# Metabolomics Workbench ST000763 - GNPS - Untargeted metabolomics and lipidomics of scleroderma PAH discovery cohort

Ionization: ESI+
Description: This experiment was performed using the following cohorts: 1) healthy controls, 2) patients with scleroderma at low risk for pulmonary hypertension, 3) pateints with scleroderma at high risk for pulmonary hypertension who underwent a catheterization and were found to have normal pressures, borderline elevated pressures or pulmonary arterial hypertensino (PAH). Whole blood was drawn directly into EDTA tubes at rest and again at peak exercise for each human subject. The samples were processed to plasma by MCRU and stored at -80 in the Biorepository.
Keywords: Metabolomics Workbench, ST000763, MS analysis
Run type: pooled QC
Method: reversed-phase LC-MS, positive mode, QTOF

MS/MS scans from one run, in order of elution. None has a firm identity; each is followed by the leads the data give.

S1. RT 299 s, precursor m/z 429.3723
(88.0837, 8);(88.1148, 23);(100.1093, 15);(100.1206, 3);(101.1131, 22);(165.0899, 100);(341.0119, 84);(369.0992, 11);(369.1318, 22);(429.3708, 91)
Best ion formula, uncertain: C29H49O2+.

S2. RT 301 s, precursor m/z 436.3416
(100.1090, 9);(113.1349, 9);(121.0305, 5);(149.0242, 94) C8H5O3+;(391.2834, 100) C24H39O4+;(406.2296, 13);(419.1587, 18);(419.1797, 18);(436.3404, 83) precursor
Best ion formula, uncertain: C26H46NO4+. A better scan would help confirm this.
Chance of each structure for C26H42O4 [M+NH4]+: Dinonyl phthalate, CCCCCCCCCOC(=O)c1ccccc1C(=O)OCCCCCCCCC: 0.14; Octyl decyl phthalate, CCCCCCCCCCOC(=O)c1ccccc1C(=O)OCCCCCCCC: 0.09; 1-O-heptyl 2-O-undecyl benzene-1,2-dicarboxylate, CCCCCCCCCCCOC(=O)c1ccccc1C(=O)OCCCCCCC: 0.05; 2-octadecoxycarbonylbenzoic acid, CCCCCCCCCCCCCCCCCCOC(=O)c1ccccc1C(=O)O: 0.03; something else: 0.69

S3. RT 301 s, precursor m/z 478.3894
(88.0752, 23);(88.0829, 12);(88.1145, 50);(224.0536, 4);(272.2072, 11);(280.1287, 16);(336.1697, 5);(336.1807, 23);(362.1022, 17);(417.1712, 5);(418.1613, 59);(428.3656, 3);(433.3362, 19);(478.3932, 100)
Best ion formula, uncertain: C29H52NO4+. A better scan would help confirm this. Some main peaks are unassigned, so the spectrum may be mixed.

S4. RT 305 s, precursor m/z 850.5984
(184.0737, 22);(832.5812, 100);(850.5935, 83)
Best ion formula, uncertain: C48H85NO9P+. A better scan would help confirm this.

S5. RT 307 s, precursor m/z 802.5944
(184.0730, 25) C5H15NO4P+;(784.5886, 100) C44H83NO8P+;(802.5947, 83) precursor
Best ion formula, uncertain: C44H85NO9P+. A better scan would help confirm this.

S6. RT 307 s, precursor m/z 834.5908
(236.2390, 16) C16H30N+;(254.2488, 2);(264.2707, 11) C18H34N+;(462.4673, 2);(474.4711, 11) C32H60NO+;(476.4896, 2);(492.4804, 90) C32H62NO2+;(510.4901, 15) C32H64NO3+;(654.5352, 6) C38H72NO7+;(774.5106, 2);(775.4911, 2);(816.5875, 98) C44H82NO12+;(834.5972, 100) precursor
A weak lead: Hex2Cer 32:1;O2, C44H83NO13, [M+H]+.

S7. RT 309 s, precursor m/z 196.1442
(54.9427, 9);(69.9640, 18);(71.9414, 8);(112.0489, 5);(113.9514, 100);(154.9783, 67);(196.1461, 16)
Best ion formula, uncertain: C10H18N3O+. This ion alone may not settle the call. Some main peaks are unassigned, so the spectrum may be mixed.

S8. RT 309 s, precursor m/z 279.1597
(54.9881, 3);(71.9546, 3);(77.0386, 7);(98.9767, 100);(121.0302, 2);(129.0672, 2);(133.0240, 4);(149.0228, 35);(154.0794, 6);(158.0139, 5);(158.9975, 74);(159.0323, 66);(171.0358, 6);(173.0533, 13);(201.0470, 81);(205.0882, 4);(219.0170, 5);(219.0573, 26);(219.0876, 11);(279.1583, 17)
Reads as calcium adduct ion (CaC10H27N2O4+).

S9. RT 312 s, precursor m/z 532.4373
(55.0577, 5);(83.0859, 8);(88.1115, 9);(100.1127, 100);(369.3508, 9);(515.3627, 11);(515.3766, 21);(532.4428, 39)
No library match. Ranked ion formulas (unconfirmed): C33H58NO4+, score 0.53. Assuming C33H58NO4+: main product ions: 369.3508 C27H45+, 100.1127 C6H14N+, 88.1115 C5H14N+, 83.0859 C6H11+.

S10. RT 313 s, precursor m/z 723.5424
(500.4842, 1);(518.4957, 1);(540.4776, 22);(664.4706, 31) C36H68NNaO6P+;(723.5443, 100) precursor
A weak lead: SM 34:2;O2, C39H77N2O6P, [M+Na]+.

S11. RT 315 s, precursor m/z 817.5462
(163.1119, 3);(179.1060, 2);(203.1419, 2);(217.1594, 17) C15H21O+;(219.1750, 94) C15H23O+;(260.1641, 9);(346.1791, 20);(564.3461, 76) C33H46N3O5+;(576.2713, 2);(632.3358, 21) C36H46N3O7+;(688.3962, 28) C40H54N3O7+;(744.4597, 17) C44H62N3O7+;(782.5130, 33) C48H68N3O6+;(817.5509, 100) precursor
Likely formula C48H69N3O7 ([M+NH4]+, ion C48H73N4O7+). Class: Benzene and substituted derivatives.
Chance of each structure for C48H69N3O7 [M+NH4]+: CC(C)(C)c1cc(Cn2c(=O)n(Cc3cc(C(C)(C)C)c(O)c(C(C)(C)C)c3)c(=O)n(C(O)c3cc(C(C)(C)C)c(O)c(C(C)(C)C)c3)c2=O)cc(C(C)(C)C)c1O (in silico): 0.12; CC(C)(C)c1cc(Cn2c(=O)n(Cc3cc(C(C)(C)C)c(O)c(C(C)(C)C)c3)c(=O)n(Cc3cc(C(C)(C)C)c(O)c(C(C)(C)CO)c3)c2=O)cc(C(C)(C)C)c1O (in silico): 0.04; something else: 0.84

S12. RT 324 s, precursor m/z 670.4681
(119.0882, 28);(249.2530, 4);(385.3018, 18);(413.3260, 10) C24H45O5+;(533.3842, 32) C32H53O6+;(653.4433, 100) C40H61O7+
Likely formula C40H60O7 ([M+NH4]+, ion C40H64NO7+).
Chance of each structure for C40H60O7 [M+NH4]+: CCCCCCCCCCCCCCCCCC(=O)OCC(O)C1OC(c2ccc(C)cc2)OC2COC(c3ccc(C)cc3)OC21: 0.30; CCCCCCCCCCCCCCCCCC(=O)OCC(O)C1OC(c2ccc(C)c(C)c2)OC2COC(c3ccccc3)OC21 (in silico): 0.03; CCCCCCCCCCCCCCCC(=O)OCC(O)C1OC(c2ccc(CC)cc2)OC2COC(c3ccc(CC)cc3)OC21 (in silico): 0.03; something else: 0.64

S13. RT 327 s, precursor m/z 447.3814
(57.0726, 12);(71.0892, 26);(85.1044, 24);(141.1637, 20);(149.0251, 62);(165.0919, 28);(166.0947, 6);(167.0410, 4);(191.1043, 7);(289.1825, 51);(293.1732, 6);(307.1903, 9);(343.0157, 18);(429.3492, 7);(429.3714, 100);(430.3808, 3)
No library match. No confident formula. Mass differences fit H2O to 429.3714. Small ions: 141.1637 C10H21+.

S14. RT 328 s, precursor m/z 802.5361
(146.9817, 1) C2H5NaO4P+;(184.0741, 2);(219.1744, 1) C15H23O+;(518.2714, 1);(597.4828, 2);(619.4735, 10);(743.4609, 11) C41H69NaO8P+;(784.5876, 1);(799.9984, 1);(802.5343, 100) precursor
Likely the lipid PC 36:5 (C44H78NO8P, [M+Na]+).

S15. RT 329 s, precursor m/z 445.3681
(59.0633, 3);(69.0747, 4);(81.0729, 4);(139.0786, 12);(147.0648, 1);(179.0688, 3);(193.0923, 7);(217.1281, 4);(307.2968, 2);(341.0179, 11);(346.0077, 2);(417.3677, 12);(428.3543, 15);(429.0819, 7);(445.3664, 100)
Best ion formula, uncertain: C29H49O3+. A better scan would help confirm this.

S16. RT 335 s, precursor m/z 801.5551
(203.1437, 8) C14H19O+;(219.1747, 100) C15H23O+;(728.4636, 7) C44H62N3O6+;(784.5262, 32) C48H70N3O6+;(801.5518, 56) precursor
[M+NH4]+ of C48H69N3O6; best candidate, uncertain: Irganox 3114, CC(C)(C)c1cc(Cn2c(=O)n(Cc3cc(C(C)(C)C)c(O)c(C(C)(C)C)c3)c(=O)n(Cc3cc(C(C)(C)C)c(O)c(C(C)(C)C)c3)c2=O)cc(C(C)(C)C)c1O. Class: Benzene and substituted derivatives.
Chance of each structure for C48H69N3O6 [M+NH4]+: Irganox 3114, CC(C)(C)c1cc(Cn2c(=O)n(Cc3cc(C(C)(C)C)c(O)c(C(C)(C)C)c3)c(=O)n(Cc3cc(C(C)(C)C)c(O)c(C(C)(C)C)c3)c2=O)cc(C(C)(C)C)c1O: 0.66; something else: 0.34
